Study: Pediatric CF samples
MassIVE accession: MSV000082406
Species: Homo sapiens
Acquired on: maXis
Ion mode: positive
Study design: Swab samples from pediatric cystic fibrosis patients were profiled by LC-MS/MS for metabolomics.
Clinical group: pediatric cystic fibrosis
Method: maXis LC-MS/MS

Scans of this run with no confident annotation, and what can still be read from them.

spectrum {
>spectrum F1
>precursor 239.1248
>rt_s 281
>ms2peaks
77.036 <115>
81.030 <52>
91.048 <55>
95.084 <58>
105.030 <1000> <C5H6NaO+>
106.032 <103>
107.045 <49> <C5H8NaO+>
123.076 <47>
163.069 <103>
193.043 <51>
}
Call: Best ion formula, uncertain: C11H20NaO4+. This spectrum alone may not be enough to confirm it. Confidence 0.52.

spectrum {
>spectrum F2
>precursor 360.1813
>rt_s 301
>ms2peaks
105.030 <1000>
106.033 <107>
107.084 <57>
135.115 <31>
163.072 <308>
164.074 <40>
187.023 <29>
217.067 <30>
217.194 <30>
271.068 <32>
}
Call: Best ion formula, uncertain: C20H26NO5+. This scan alone may not settle the call. Much of the strong signal is not assigned to this ion.

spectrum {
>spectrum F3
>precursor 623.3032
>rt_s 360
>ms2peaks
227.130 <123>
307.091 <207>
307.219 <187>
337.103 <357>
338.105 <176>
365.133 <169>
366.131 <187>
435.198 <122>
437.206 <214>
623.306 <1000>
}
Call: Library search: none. No confident formula.

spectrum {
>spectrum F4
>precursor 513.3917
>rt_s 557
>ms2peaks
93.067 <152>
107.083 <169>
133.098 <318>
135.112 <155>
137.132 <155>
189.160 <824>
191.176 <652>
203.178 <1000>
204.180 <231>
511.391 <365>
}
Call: The ion is C33H53O4+. Much of the strong signal is not assigned to this ion.

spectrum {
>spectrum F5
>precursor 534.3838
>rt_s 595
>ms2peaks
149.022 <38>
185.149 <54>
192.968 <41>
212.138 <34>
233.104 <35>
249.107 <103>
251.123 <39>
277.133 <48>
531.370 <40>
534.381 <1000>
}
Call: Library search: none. No confident formula.

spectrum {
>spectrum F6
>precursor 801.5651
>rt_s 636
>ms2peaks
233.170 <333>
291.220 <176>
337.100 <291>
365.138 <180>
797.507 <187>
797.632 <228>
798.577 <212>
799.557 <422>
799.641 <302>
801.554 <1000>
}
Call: Best ion formula, uncertain: C42H82NaO12+. This ion alone may not settle the call.
